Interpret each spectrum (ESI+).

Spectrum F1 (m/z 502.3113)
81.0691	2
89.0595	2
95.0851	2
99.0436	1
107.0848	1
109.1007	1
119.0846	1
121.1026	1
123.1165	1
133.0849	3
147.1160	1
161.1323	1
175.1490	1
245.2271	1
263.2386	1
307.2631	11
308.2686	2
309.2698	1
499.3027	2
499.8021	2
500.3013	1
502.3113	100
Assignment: Low-mass fragments fit 161.1323 C12H17+, 123.1165 C9H15+, 109.1007 C8H13+, 107.0848 C8H11+, 99.0436 C5H7O2+, 95.0851 C7H11+, 89.0595 C4H9O2+. tR 6.8 min.

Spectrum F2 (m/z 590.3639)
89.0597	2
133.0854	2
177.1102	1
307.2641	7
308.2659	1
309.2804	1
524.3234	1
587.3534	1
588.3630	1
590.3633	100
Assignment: Low-mass fragments fit 133.0854 C6H13O3+, 89.0597 C4H9O2+. tR 6.8 min.

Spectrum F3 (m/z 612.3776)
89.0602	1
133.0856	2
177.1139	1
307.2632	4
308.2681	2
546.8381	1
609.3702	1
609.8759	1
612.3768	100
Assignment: Low-mass fragments fit 133.0856 C6H13O3+, 89.0602 C4H9O2+. tR 6.8 min.

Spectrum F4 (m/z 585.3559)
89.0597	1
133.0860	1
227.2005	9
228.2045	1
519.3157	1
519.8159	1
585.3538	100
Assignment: Low-mass fragments fit 133.0860 C6H13O3+, 89.0597 C4H9O2+. tR 6.9 min.

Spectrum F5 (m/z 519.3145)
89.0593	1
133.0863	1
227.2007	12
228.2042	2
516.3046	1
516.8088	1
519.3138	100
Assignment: Low-mass fragments fit 89.0593 C4H9O2+. Candidate ion formulas, none certain: C30H47O5S+ (62% of fragment height). tR 6.9 min.

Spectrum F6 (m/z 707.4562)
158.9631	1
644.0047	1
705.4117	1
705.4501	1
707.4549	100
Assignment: Tentative composition C34H68NaO13+. This scan alone may not settle the call. tR 7.0 min.

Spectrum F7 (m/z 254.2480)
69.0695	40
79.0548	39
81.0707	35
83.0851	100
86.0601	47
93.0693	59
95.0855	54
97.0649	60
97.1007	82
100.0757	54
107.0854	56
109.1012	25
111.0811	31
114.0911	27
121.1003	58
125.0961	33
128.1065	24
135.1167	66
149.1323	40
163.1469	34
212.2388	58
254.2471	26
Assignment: Ion C16H32NO+, likely [M+H]+ of C16H31NO; structure open. Class: Fatty Acyls. tR 7.2 min.
Annotated peaks: 254.2471 precursor | 135.1167 C10H15+ | 128.1065 C7H14NO+ | 125.0961 C8H13O+ | 121.1003 C9H13+ | 114.0911 C6H12NO+ | 111.0811 C7H11O+ | 109.1012 C8H13+ | 107.0854 C8H11+ | 100.0757 C5H10NO+ | 97.1007 C7H13+ | 97.0649 C6H9O+ | 95.0855 C7H11+ | 93.0693 C7H9+ | 86.0601 C4H8NO+ | 83.0851 C6H11+ | 81.0707 C6H9+ | 79.0548 C6H7+ | 69.0695 C5H9+

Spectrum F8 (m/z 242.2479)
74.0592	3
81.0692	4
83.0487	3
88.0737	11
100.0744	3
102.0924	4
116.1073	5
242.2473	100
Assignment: Ion C15H32NO+, likely [M+H]+ of C15H31NO; structure open. tR 7.3 min.

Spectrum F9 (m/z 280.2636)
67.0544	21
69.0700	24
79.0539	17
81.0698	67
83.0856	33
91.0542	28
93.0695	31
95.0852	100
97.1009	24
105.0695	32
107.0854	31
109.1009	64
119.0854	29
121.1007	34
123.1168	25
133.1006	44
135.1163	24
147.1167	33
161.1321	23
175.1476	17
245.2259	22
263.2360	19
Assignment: Ion formula C18H34NO+; adduct and structure open. Class: Fatty Acyls. tR 7.5 min.
Annotated peaks: 263.2360 C18H31O+ (loss of NH3) | 245.2259 C18H29+ (loss of H2O + NH3) | 147.1167 C11H15+ | 135.1163 C10H15+ | 133.1006 C10H13+ | 123.1168 C9H15+ | 121.1007 C9H13+ | 119.0854 C9H11+ | 109.1009 C8H13+ | 107.0854 C8H11+ | 105.0695 C8H9+ | 97.1009 C7H13+ | 95.0852 C7H11+ | 93.0695 C7H9+ | 91.0542 C7H7+ | 83.0856 C6H11+ | 81.0698 C6H9+ | 79.0539 C6H7+ | 69.0700 C5H9+ | 67.0544 C5H7+

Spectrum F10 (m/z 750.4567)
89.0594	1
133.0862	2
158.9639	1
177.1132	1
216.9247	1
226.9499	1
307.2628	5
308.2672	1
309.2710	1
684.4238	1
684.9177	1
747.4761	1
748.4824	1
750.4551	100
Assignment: Low-mass fragments fit 133.0862 C6H13O3+, 89.0594 C4H9O2+. tR 7.5 min.

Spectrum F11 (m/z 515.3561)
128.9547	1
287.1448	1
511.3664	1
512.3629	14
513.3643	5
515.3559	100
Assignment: Tentative composition C26H52NaO8+. tR 7.7 min.

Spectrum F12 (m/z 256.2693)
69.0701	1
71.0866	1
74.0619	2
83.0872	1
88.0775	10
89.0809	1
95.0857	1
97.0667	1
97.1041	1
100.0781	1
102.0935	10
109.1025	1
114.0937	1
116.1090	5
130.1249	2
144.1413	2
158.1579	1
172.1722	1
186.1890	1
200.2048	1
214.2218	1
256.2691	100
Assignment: No confident match or formula. tR 7.8 min.

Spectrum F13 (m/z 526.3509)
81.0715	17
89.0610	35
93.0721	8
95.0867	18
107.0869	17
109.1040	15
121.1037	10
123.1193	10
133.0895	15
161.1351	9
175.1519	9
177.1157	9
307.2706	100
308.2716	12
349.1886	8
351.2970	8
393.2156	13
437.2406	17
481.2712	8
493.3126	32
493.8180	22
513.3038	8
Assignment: Tentative composition C25H53NO8P+. tR 7.9 min.

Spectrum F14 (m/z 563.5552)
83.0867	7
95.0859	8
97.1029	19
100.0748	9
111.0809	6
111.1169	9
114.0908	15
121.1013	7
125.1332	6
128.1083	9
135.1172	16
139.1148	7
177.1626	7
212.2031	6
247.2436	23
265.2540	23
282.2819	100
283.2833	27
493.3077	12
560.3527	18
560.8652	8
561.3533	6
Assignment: The ion at 282.2819 would be the monomer if this is a proton-bound dimer. Low-mass fragments fit 135.1172 C10H15+, 121.1013 C9H13+, 114.0908 C6H12NO+, 111.1169 C8H15+, 111.0809 C7H11O+, 95.0859 C7H11+. tR 8.0 min.

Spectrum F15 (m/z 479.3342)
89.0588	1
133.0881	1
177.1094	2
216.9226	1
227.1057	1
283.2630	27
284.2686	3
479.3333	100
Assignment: Unassigned. tR 8.1 min.

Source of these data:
Source given for the study: Marine Sediment
Mass spectrometer: impact
Study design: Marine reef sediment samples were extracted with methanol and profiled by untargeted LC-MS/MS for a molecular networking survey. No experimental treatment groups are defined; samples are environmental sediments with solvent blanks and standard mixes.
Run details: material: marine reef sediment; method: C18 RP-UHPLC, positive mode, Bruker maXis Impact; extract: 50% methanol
Title: SEED Sediment Samples Dec 2018
